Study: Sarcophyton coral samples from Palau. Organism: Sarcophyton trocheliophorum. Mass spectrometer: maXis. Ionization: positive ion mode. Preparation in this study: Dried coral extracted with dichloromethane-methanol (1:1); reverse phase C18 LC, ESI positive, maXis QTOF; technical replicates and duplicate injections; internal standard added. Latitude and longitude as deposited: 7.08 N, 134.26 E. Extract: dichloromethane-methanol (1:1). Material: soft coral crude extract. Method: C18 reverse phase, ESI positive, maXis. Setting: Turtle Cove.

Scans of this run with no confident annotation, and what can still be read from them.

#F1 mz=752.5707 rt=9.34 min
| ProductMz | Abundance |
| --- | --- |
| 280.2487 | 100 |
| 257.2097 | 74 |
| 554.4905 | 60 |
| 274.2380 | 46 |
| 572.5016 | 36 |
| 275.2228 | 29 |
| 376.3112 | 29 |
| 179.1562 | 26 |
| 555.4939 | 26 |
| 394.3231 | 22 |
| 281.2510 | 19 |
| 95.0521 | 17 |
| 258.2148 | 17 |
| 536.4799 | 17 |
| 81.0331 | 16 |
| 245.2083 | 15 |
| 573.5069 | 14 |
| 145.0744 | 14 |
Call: Best ion formula, uncertain: C43H78NO9+. Another ion of the same compound would help confirm this.

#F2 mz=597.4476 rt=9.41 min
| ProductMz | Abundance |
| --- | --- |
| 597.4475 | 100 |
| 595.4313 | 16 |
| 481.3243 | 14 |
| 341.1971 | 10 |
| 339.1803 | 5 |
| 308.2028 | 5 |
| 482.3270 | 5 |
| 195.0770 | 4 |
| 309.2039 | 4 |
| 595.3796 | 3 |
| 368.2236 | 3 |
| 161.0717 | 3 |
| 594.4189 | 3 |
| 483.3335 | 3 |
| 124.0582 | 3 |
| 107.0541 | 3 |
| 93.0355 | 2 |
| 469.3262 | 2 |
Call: Unassigned.

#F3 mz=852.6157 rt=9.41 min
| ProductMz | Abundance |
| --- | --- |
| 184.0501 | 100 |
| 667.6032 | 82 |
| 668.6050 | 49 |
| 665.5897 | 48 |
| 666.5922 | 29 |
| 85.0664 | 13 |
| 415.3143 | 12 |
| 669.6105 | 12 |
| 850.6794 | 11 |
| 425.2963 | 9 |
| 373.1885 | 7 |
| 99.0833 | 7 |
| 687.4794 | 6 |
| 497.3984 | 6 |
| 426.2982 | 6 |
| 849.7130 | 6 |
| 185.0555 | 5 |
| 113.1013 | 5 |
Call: Best ion formula, uncertain: C48H87NO9P+. Confidence 0.52.
Assigned peaks: 426.2982 C20H45NO6P+; 497.3984 C33H53O3+; 666.5922 C45H78O3+•; 667.6032 C45H79O3+

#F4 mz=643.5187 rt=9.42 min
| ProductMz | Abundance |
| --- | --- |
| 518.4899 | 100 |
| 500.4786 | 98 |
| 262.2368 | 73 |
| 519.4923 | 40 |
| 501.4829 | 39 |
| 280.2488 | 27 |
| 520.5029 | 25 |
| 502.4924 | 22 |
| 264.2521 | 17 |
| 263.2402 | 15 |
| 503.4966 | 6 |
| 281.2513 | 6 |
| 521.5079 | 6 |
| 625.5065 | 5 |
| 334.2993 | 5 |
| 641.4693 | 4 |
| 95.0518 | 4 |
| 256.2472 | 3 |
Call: Best ion formula, uncertain: C36H72N2O5P+. Another ion of the same compound would help confirm this.

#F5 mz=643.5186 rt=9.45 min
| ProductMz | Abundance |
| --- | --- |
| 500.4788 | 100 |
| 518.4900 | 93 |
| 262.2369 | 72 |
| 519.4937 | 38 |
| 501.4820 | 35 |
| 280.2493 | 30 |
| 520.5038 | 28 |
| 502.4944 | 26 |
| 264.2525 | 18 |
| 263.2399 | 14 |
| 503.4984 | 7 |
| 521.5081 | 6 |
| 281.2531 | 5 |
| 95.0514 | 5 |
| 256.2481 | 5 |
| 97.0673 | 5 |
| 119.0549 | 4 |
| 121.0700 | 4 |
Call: Best ion formula, uncertain: C36H72N2O5P+. Another ion of the same compound would help confirm this.

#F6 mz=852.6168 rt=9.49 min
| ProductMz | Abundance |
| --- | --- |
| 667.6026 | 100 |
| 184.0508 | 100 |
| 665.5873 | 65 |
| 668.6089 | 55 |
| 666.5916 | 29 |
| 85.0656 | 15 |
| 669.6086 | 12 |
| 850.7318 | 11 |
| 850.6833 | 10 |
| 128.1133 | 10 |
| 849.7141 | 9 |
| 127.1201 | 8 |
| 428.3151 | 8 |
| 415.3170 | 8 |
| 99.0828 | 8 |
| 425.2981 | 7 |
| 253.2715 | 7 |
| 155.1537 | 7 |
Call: Best ion formula, uncertain: C48H87NO9P+. Confidence 0.52.
Assigned peaks: 85.0656 C5H9O+; 665.5873 C45H77O3+; 667.6026 C45H79O3+; 668.6089 C41H83NO3P+

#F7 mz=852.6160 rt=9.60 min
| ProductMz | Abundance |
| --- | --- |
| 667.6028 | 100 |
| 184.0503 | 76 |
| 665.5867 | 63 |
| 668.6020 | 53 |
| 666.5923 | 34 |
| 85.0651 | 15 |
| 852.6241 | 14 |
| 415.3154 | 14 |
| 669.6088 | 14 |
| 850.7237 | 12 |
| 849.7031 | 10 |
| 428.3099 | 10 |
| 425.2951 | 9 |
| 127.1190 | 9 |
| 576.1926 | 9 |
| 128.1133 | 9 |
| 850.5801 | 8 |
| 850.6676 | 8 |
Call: Best ion formula, uncertain: C48H87NO9P+. Confidence 0.52.
Assigned peaks: 85.0651 C5H9O+; 666.5923 C45H78O3+•; 667.6028 C45H79O3+

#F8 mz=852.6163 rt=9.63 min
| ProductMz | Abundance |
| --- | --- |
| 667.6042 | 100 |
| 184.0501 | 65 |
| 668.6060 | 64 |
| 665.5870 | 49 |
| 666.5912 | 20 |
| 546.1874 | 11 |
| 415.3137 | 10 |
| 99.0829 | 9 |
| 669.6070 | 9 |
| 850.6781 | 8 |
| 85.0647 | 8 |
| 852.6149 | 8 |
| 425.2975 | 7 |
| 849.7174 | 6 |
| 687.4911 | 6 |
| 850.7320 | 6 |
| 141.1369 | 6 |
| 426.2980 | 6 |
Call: Best ion formula, uncertain: C48H87NO9P+. Confidence 0.52.
Assigned peaks: 85.0647 C5H9O+; 426.2980 C20H45NO6P+; 665.5870 C45H77O3+; 667.6042 C45H79O3+; 852.6149 C48H87NO9P+ (precursor)

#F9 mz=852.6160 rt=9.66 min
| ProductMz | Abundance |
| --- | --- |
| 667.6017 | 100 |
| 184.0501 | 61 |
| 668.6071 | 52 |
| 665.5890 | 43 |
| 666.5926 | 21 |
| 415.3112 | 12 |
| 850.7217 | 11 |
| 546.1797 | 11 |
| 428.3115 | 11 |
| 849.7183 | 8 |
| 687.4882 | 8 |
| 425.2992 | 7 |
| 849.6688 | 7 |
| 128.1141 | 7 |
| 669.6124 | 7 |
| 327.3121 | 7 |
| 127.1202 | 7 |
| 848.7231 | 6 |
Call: Best ion formula, uncertain: C48H87NO9P+. Confidence 0.52.
Assigned peaks: 665.5890 C45H77O3+; 667.6017 C45H79O3+

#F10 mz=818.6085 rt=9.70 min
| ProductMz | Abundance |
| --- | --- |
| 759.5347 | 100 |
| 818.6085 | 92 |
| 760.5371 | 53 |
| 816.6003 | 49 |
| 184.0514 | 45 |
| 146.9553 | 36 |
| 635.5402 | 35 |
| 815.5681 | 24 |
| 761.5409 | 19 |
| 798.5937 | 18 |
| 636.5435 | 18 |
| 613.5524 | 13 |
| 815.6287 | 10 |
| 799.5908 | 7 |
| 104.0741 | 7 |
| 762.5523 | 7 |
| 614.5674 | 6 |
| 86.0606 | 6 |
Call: Mass differences fit C3H9N to 759.5347. Fragments with one fitting formula: 86.0606 C4H8NO+.

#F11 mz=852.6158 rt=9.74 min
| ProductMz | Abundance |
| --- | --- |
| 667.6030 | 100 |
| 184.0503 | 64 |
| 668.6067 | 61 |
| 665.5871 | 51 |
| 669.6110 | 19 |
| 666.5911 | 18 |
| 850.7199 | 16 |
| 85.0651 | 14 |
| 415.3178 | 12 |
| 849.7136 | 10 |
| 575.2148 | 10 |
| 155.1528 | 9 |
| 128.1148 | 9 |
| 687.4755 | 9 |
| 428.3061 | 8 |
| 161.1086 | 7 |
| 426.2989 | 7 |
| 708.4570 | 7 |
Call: Best ion formula, uncertain: C48H87NO9P+. Confidence 0.52.
Assigned peaks: 85.0651 C5H9O+; 665.5871 C45H77O3+; 667.6030 C45H79O3+

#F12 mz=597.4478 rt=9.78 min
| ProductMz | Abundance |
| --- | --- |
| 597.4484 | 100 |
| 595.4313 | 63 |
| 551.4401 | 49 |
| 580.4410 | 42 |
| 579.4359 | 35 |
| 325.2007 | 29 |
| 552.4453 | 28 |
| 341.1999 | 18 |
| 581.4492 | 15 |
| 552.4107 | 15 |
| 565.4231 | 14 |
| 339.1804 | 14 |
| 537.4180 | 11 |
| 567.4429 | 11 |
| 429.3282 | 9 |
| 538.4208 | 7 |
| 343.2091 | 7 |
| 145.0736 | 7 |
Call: Mass differences fit H2O to 579.4359, CH2O2 to 551.4401.

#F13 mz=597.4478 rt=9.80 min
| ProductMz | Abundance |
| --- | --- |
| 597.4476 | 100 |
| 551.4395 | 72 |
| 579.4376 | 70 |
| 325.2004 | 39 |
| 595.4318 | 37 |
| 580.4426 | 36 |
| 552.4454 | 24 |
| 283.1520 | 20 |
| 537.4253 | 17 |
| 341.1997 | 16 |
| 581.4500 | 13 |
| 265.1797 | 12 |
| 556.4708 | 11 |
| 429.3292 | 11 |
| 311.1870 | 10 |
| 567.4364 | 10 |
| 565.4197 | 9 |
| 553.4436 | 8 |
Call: Mass differences fit H2O to 579.4376, CH2O to 567.4364, CH4O to 565.4197, C2H4O2 to 537.4253.

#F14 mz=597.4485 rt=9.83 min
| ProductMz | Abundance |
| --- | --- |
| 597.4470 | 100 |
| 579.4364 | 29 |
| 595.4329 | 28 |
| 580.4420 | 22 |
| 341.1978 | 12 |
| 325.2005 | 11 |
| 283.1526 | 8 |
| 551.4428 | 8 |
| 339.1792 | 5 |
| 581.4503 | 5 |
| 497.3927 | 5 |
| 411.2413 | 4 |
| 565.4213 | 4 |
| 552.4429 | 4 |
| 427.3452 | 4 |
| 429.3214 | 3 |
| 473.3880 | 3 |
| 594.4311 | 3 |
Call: Mass differences fit H2O to 579.4364, CH4O to 565.4213, CH2O2 to 551.4428.

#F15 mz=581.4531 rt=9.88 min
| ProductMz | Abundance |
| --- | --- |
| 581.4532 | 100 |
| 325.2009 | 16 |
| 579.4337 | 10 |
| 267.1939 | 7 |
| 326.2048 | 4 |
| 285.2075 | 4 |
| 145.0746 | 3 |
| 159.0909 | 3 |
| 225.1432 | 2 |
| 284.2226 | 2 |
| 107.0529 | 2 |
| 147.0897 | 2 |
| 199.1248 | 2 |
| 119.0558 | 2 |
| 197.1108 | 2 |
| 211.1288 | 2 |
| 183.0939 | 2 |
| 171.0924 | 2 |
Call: Not annotated.

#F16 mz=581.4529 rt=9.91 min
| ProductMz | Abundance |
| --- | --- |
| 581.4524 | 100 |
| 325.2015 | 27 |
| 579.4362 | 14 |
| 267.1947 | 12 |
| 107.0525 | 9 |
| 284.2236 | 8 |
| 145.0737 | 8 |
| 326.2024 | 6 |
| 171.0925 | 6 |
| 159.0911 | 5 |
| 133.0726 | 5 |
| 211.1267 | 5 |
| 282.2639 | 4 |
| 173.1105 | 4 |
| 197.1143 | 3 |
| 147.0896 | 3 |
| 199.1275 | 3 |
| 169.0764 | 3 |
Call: Fragments with one fitting formula: 169.0764 C11H9N2+.

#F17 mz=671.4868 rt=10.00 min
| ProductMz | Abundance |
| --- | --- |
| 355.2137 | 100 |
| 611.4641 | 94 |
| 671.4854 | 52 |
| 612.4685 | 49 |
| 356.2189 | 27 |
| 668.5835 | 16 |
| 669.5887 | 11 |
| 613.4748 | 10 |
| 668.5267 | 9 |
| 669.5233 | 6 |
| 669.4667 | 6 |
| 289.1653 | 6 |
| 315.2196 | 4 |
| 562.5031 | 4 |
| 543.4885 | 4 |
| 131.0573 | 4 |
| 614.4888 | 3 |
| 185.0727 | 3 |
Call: Best ion formula, uncertain: C39H68NaO7+.

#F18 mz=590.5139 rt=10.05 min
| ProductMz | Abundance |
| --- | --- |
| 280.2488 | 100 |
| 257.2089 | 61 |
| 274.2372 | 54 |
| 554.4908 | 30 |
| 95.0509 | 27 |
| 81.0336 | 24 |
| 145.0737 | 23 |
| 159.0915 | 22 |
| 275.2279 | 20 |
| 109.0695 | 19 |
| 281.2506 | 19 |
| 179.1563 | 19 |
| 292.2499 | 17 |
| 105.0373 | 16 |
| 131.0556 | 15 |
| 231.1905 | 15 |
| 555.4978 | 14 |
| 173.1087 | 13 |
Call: Mass differences fit 2 H2O to 554.4908. Fragments with one fitting formula: 81.0336 C5H5O+.

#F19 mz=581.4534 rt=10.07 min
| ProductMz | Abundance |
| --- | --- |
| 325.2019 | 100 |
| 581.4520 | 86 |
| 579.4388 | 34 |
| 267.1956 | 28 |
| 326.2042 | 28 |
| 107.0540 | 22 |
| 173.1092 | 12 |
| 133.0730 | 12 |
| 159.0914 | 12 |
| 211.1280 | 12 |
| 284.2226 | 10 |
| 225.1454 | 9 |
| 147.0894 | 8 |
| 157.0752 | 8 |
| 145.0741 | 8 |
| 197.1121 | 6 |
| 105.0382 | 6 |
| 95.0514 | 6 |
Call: No annotation.

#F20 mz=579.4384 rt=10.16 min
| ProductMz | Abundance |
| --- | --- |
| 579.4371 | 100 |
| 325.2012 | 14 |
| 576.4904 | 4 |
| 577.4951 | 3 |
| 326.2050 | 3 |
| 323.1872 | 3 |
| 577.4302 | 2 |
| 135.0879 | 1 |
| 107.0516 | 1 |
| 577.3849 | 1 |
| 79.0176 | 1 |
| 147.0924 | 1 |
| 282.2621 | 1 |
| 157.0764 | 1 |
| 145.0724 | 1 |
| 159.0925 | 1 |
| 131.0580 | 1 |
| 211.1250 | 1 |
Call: Fragments with one fitting formula: 157.0764 C10H9N2+, 79.0176 C5H3O+.

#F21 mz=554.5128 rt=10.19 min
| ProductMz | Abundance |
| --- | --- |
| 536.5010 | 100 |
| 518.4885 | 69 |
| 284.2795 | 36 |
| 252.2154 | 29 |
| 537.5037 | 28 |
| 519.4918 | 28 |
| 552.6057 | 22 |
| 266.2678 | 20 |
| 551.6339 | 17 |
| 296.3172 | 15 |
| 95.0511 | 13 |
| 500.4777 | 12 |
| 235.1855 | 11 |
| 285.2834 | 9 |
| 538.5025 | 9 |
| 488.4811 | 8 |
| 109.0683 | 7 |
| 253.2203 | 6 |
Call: Mass differences fit H2O to 536.5010.

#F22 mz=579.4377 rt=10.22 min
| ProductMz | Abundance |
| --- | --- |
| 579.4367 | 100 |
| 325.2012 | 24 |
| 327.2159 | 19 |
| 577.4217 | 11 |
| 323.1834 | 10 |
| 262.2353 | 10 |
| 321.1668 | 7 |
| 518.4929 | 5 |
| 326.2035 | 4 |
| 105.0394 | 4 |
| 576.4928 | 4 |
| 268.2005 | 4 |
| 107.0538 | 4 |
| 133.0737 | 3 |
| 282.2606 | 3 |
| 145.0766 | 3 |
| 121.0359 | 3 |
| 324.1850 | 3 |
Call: Fragments with one fitting formula: 145.0766 C9H9N2+.

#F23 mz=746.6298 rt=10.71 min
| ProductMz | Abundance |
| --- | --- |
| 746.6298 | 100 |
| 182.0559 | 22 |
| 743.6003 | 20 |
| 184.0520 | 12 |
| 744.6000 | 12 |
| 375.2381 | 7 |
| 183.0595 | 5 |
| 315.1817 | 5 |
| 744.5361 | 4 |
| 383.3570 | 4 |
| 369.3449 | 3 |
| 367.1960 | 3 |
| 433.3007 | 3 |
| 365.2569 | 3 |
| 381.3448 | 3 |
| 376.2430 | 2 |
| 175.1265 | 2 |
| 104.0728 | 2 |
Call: No confident match or formula.

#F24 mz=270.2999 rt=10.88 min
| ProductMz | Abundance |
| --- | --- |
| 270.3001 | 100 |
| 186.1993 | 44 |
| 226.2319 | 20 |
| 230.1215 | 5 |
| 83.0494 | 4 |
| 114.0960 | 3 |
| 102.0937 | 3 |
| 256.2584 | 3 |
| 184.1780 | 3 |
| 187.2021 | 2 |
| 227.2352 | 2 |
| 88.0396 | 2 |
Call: Not annotated.

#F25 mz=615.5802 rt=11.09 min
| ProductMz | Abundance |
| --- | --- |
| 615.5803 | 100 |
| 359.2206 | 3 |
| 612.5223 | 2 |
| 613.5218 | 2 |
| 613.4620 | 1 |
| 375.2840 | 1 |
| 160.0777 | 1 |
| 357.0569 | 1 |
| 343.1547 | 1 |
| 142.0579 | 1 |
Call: Reads as inorganic or metal-containing ion. A better scan would help confirm this. Confidence 0.78.
